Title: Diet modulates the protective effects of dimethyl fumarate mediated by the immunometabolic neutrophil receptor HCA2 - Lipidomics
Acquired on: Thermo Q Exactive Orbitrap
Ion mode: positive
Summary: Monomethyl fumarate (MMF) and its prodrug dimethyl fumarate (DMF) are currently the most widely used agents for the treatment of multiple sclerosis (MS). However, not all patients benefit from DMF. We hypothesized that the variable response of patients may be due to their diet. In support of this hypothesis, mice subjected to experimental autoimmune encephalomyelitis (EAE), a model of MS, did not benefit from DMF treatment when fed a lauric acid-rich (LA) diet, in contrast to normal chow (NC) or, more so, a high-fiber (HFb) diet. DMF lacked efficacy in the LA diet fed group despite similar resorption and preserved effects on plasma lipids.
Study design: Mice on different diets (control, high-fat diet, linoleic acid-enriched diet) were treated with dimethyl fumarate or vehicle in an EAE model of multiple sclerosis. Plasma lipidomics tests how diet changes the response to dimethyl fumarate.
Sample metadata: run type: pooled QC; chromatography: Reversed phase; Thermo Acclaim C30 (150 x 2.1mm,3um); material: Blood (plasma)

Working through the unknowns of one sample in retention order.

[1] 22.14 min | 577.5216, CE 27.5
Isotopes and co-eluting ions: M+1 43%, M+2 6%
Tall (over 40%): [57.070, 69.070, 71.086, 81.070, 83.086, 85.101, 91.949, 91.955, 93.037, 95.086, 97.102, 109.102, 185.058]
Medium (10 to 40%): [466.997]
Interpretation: Best ion formula, uncertain: C37H69O4+. Likely class: Glycerolipids. A better scan would help confirm this. Confidence 0.81.
Peaks: m/z 57.070 C4H9+ | m/z 69.070 C5H9+ | m/z 71.086 C5H11+ | m/z 81.070 C6H9+ | m/z 83.086 C6H11+ | m/z 85.101 C6H13+ | m/z 95.086 C7H11+ | m/z 97.102 C7H13+ | m/z 109.102 C8H13+

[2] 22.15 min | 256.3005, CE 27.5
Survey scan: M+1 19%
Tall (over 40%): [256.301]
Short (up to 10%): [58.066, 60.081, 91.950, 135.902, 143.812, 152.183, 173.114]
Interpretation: Best ion formula, uncertain: C17H38N+. The call may need more than this one scan.

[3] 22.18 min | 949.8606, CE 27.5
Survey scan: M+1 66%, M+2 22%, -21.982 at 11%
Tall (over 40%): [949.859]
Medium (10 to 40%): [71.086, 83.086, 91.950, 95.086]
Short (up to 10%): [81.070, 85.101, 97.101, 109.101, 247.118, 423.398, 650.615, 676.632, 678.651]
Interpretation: Unassigned.

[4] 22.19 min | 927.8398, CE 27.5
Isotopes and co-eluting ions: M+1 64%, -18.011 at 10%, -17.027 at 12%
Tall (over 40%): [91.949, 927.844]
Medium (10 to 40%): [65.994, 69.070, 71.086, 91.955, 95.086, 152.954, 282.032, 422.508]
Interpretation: Best ion formula, uncertain: C60H111O6+.

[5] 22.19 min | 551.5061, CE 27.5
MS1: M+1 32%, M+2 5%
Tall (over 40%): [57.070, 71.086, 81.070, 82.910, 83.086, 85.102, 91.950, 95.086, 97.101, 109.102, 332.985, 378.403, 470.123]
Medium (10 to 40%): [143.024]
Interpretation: Best ion formula, uncertain: C35H67O4+. Confidence 0.84.
Peaks: m/z 57.070 C4H9+ | m/z 71.086 C5H11+ | m/z 81.070 C6H9+ | m/z 83.086 C6H11+ | m/z 85.102 C6H13+ | m/z 95.086 C7H11+ | m/z 97.101 C7H13+ | m/z 109.102 C8H13+

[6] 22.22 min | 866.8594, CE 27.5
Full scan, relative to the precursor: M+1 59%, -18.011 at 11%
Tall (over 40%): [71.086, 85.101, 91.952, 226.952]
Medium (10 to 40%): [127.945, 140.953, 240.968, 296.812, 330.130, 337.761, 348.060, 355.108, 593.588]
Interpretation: Unassigned.

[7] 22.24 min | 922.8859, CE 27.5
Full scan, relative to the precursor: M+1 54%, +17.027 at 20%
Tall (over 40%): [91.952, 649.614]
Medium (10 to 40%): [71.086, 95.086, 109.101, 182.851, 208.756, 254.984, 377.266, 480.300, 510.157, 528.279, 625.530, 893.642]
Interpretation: Composition C58H116NO6+; not identified further. A better scan would help confirm this. Much of the strong signal is not assigned to this ion.

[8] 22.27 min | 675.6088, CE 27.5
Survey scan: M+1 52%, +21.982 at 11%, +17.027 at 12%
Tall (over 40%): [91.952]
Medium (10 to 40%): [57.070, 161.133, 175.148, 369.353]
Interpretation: Best ion formula, uncertain: C47H79O2+. Much of the strong signal is not assigned to this ion.

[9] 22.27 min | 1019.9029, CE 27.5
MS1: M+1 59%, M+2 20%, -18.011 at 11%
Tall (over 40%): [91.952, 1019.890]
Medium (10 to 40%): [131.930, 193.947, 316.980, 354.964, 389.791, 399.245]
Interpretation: Best ion formula, uncertain: C65H120NaO6+. This ion alone may not settle the call. Much of the strong signal is not assigned to this ion.

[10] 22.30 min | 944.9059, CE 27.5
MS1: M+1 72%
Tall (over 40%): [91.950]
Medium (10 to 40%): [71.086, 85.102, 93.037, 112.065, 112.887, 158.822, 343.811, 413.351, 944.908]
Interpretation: No annotation.

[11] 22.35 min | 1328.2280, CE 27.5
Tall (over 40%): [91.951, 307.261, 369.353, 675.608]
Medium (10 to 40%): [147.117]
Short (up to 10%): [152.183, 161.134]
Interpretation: Best ion formula, uncertain: C90H160NaO4+. Much of the strong signal is not assigned to this ion.

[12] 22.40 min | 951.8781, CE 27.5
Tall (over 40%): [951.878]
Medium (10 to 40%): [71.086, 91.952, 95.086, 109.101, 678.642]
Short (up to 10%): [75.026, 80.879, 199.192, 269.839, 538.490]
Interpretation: No annotation. The spectrum may be mixed.

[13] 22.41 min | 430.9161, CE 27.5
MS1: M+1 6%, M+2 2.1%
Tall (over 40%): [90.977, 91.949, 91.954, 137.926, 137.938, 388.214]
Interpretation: Likely inorganic or metal-containing ion. Confidence 0.65.

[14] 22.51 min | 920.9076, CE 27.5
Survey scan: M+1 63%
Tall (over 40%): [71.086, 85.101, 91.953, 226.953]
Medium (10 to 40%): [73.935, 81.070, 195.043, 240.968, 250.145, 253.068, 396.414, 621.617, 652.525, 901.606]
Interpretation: Unassigned.

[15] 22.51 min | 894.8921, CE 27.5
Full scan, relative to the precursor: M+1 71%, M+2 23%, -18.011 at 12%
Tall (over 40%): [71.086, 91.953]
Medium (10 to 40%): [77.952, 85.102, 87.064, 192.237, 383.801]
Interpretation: No confident match or formula.

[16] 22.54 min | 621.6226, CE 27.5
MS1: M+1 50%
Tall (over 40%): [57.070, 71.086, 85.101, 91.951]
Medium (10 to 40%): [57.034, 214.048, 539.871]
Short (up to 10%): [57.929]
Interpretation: Unassigned.

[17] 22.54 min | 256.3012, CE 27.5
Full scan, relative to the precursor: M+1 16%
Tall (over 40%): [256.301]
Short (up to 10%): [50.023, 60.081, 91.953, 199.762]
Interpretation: Composition C17H38N+; not identified further. A better scan would help confirm this.

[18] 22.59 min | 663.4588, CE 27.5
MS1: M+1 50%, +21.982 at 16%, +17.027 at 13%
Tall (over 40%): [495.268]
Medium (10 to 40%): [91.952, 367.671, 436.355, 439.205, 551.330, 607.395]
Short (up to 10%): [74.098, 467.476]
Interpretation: [M+H]+ of C42H63O4P; probably Tris(2,4-di-tert-butylphenyl)phosphate, CC(C)(C)c1ccc(OP(=O)(Oc2ccc(C(C)(C)C)cc2C(C)(C)C)Oc2ccc(C(C)(C)C)cc2C(C)(C)C)c(C(C)(C)C)c1 or a near isomer. Confidence 0.84.
Structure candidates for C42H63O4P [M+H]+, most likely first: 37% Tris(2,4-di-tert-butylphenyl)phosphate, CC(C)(C)c1ccc(OP(=O)(Oc2ccc(C(C)(C)C)cc2C(C)(C)C)Oc2ccc(C(C)(C)C)cc2C(C)(C)C)c(C(C)(C)C)c1 | 4% tris(3,5-ditert-butylphenyl) phosphate, CC(C)(C)c1cc(OP(=O)(Oc2cc(C(C)(C)C)cc(C(C)(C)C)c2)Oc2cc(C(C)(C)C)cc(C(C)(C)C)c2)cc(C(C)(C)C)c1 | 59% not listed
Peaks: m/z 439.205 C26H32O4P+ | m/z 495.268 C30H40O4P+ | m/z 551.330 C34H48O4P+ | m/z 607.395 C38H56O4P+ (loss of C4H8)

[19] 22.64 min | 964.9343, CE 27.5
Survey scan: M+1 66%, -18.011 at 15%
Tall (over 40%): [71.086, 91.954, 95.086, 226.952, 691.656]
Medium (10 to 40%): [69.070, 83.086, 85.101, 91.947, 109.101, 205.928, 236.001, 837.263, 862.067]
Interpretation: Unassigned.

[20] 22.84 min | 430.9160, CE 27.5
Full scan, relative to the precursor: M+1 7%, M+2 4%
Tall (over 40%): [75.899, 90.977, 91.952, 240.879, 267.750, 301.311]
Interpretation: Likely inorganic or metal-containing ion. Confidence 0.65.

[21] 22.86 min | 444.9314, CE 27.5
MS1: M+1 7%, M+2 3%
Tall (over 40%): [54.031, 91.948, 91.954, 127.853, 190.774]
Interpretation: Likely inorganic or metal-containing ion. Confidence 0.65.

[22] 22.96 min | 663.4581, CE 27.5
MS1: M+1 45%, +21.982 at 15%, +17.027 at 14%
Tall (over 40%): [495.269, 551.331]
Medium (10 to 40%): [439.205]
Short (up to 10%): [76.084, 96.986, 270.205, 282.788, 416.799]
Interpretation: [M+H]+ of C42H63O4P; probably Tris(2,4-di-tert-butylphenyl)phosphate, CC(C)(C)c1ccc(OP(=O)(Oc2ccc(C(C)(C)C)cc2C(C)(C)C)Oc2ccc(C(C)(C)C)cc2C(C)(C)C)c(C(C)(C)C)c1 or a near isomer. Confidence 0.83.
Structure candidates for C42H63O4P [M+H]+, most likely first: 37% Tris(2,4-di-tert-butylphenyl)phosphate, CC(C)(C)c1ccc(OP(=O)(Oc2ccc(C(C)(C)C)cc2C(C)(C)C)Oc2ccc(C(C)(C)C)cc2C(C)(C)C)c(C(C)(C)C)c1 | 4% tris(3,5-ditert-butylphenyl) phosphate, CC(C)(C)c1cc(OP(=O)(Oc2cc(C(C)(C)C)cc(C(C)(C)C)c2)Oc2cc(C(C)(C)C)cc(C(C)(C)C)c2)cc(C(C)(C)C)c1 | 59% not listed
Peaks: m/z 439.205 C26H32O4P+ | m/z 495.269 C30H40O4P+ | m/z 551.331 C34H48O4P+

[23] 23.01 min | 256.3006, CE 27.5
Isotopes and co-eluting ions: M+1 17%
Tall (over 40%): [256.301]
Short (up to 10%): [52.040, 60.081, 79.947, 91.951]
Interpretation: [M]+ of C17H38N; probably Trimethyltetradecylammonium, CCCCCCCCCCCCCC[N+](C)(C)C or a near isomer.

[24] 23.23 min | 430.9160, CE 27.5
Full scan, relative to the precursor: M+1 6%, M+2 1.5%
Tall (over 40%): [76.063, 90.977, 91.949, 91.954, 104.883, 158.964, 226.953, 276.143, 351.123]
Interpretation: Likely inorganic or metal-containing ion. Confidence 0.80.

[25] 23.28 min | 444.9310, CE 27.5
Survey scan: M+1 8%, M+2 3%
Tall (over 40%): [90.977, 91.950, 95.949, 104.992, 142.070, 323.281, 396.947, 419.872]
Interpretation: Likely inorganic or metal-containing ion. Confidence 0.65.

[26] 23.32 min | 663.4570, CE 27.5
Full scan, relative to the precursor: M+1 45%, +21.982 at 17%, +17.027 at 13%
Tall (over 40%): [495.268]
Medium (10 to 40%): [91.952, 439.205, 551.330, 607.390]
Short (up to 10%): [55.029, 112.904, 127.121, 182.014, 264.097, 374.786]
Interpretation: [M+H]+ of C42H63O4P; probably Tris(2,4-di-tert-butylphenyl)phosphate, CC(C)(C)c1ccc(OP(=O)(Oc2ccc(C(C)(C)C)cc2C(C)(C)C)Oc2ccc(C(C)(C)C)cc2C(C)(C)C)c(C(C)(C)C)c1 or a near isomer. Confidence 0.84.
Structure candidates for C42H63O4P [M+H]+, most likely first: 37% Tris(2,4-di-tert-butylphenyl)phosphate, CC(C)(C)c1ccc(OP(=O)(Oc2ccc(C(C)(C)C)cc2C(C)(C)C)Oc2ccc(C(C)(C)C)cc2C(C)(C)C)c(C(C)(C)C)c1 | 4% tris(3,5-ditert-butylphenyl) phosphate, CC(C)(C)c1cc(OP(=O)(Oc2cc(C(C)(C)C)cc(C(C)(C)C)c2)Oc2cc(C(C)(C)C)cc(C(C)(C)C)c2)cc(C(C)(C)C)c1 | 59% not listed
Peaks: m/z 439.205 C26H32O4P+ | m/z 495.268 C30H40O4P+ | m/z 551.330 C34H48O4P+ | m/z 607.390 C38H56O4P+ (loss of C4H8)

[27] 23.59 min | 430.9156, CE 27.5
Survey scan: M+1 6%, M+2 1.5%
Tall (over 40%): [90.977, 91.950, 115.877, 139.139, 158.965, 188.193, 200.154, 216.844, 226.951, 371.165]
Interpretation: Likely inorganic or metal-containing ion. Confidence 0.65.

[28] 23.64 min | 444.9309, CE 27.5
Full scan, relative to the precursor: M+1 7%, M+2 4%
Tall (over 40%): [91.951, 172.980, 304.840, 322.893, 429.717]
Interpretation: Likely inorganic or metal-containing ion. Confidence 0.65.

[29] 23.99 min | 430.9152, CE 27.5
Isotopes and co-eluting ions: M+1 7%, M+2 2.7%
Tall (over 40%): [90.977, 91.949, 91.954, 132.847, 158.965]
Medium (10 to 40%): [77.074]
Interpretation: Likely inorganic or metal-containing ion. Confidence 0.80.
